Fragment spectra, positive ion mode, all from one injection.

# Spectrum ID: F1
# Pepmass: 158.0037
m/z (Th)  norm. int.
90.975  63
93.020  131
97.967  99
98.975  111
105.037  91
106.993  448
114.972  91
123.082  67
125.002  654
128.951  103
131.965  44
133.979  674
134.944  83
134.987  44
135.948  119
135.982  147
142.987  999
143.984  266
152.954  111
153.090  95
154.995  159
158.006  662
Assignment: Reads as inorganic or metal-containing ion. Observed at 175 s.

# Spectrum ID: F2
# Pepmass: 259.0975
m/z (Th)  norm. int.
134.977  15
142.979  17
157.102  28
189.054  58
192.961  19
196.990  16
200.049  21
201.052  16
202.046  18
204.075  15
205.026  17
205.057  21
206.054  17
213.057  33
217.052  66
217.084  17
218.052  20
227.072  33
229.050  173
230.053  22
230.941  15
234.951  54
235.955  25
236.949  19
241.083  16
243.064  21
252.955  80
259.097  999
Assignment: Neutral losses: CH4O to 227.072, C2H6O to 213.057. Best ion formula, uncertain: C15H15O4+. Observed at 182 s.

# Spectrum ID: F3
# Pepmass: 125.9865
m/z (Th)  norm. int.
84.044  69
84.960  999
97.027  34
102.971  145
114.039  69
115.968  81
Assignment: Likely calcium adduct ion: CaC3H4NO2+. Observed at 185 s.

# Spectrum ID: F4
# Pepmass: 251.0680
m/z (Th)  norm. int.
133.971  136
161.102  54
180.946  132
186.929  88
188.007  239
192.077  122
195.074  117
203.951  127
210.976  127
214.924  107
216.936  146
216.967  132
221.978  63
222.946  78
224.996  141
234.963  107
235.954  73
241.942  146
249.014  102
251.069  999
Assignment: Composition C14H12NaO3+; not identified further. This ion alone may not settle the call. Some main peaks are unassigned, so the spectrum may be mixed. Observed at 187 s.

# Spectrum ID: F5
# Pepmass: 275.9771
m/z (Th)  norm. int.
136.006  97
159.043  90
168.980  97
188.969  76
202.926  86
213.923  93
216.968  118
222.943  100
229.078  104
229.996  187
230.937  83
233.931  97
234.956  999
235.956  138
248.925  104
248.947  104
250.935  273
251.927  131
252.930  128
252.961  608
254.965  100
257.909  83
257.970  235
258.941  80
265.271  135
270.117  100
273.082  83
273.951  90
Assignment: Reads as inorganic or metal-containing ion. A better scan would help confirm this. Observed at 189 s.

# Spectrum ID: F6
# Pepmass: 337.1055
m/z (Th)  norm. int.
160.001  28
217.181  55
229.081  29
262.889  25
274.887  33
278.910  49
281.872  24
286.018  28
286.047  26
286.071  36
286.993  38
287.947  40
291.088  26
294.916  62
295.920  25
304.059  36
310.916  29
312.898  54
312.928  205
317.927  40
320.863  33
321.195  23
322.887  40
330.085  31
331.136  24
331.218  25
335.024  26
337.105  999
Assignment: Best ion formula, uncertain: C20H17O5+. A better scan would help confirm this. Observed at 191 s.

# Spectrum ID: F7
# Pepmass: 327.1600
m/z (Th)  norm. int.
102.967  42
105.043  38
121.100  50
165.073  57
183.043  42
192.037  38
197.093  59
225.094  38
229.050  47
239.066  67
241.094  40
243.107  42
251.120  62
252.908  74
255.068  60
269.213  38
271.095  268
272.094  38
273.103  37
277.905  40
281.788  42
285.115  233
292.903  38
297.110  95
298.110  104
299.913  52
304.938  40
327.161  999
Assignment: Neutral losses: C3H6 to 285.115. Composition C20H23O4+; not identified further. A better scan would help confirm this. Observed at 192 s.

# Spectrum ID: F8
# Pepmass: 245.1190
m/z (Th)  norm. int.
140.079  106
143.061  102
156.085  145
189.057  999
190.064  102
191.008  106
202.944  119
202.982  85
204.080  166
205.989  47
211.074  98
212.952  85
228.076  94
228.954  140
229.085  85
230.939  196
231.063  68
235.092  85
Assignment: Neutral losses: C4H8 to 189.057. Composition C15H17O3+; not identified further. A better scan would help confirm this. Some main peaks are unassigned, so the spectrum may be mixed. Observed at 206 s.

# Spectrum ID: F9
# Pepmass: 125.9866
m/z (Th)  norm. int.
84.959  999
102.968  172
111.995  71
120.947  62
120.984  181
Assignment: Reads as inorganic or metal-containing ion. Observed at 219 s.

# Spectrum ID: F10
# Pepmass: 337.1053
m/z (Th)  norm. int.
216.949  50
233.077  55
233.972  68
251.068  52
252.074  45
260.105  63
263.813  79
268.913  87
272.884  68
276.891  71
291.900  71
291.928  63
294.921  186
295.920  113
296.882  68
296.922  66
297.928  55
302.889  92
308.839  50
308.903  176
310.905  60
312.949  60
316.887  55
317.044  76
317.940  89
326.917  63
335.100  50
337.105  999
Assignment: Best ion formula, uncertain: C20H17O5+. A better scan would help confirm this. Observed at 225 s.

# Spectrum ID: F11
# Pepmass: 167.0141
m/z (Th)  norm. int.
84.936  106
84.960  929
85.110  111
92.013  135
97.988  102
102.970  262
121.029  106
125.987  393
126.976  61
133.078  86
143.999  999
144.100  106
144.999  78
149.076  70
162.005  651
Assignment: Likely manganese adduct ion: MnC6H10NO+. Observed at 237 s.

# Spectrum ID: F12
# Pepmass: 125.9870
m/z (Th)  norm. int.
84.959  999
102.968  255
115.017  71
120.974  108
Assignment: Reads as inorganic or metal-containing ion. Observed at 248 s.

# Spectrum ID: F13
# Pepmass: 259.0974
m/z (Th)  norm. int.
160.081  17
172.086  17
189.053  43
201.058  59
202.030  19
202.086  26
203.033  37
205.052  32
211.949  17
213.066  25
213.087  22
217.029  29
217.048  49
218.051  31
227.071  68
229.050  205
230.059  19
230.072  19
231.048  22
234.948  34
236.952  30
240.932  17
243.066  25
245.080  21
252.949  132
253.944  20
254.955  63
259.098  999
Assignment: Neutral losses: CH4O to 227.071. Composition C15H15O4+; not identified further. Observed at 250 s.

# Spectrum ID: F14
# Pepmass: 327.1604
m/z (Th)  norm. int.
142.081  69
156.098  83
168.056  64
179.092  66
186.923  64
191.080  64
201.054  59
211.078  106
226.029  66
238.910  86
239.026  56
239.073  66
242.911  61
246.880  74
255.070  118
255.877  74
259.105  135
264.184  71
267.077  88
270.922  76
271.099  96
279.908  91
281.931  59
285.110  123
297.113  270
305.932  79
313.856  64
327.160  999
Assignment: Neutral losses: C4H8 to 271.099. Best ion formula, uncertain: C20H23O4+. A better scan would help confirm this. Observed at 259 s.

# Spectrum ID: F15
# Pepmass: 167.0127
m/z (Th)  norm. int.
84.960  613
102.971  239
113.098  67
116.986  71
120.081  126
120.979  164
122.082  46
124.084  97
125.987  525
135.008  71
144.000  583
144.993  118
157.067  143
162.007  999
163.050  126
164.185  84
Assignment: Likely calcium adduct ion: CaC5H7N2O2+. Observed at 270 s.

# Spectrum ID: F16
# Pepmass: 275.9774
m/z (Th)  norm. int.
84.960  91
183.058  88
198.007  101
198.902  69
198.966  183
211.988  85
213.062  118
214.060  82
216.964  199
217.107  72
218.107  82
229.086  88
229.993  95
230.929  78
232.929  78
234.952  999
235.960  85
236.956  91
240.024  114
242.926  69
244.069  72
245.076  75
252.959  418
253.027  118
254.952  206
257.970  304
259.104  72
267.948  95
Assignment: Reads as inorganic or metal-containing ion. A better scan would help confirm this. Observed at 271 s.

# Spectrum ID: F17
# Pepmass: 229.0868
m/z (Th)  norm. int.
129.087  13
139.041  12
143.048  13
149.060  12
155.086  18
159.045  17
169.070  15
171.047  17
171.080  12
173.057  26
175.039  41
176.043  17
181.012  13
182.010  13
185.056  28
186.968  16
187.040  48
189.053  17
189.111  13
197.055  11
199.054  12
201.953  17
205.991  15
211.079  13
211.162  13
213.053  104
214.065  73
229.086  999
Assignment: Neutral losses: C3H6 to 187.040, C2H2O3 to 155.086. Best ion formula, uncertain: C14H13O3+. Observed at 282 s.

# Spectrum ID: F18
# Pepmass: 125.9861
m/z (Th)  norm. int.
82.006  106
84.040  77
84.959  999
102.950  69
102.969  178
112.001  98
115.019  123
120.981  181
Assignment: Likely calcium adduct ion: CaC3H4NO2+. Observed at 283 s.

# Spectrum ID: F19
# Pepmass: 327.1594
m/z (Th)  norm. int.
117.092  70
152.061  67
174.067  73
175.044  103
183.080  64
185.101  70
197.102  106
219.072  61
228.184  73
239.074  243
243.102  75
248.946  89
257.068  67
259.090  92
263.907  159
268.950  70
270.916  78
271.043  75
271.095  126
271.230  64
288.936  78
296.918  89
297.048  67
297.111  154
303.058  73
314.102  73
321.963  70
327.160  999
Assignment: Neutral losses: C4H8 to 271.095. Best ion formula, uncertain: C20H23O4+. A better scan would help confirm this. Observed at 292 s.

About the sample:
Species: Citrus sinensis
Mass spectrometer: maXis 4G
Preparation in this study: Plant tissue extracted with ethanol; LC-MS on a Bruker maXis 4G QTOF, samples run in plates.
Strain: Hamlin
Hlb disease rating: 3
Material: Budwood
Genotype: rootstock: Swingle
Dataset: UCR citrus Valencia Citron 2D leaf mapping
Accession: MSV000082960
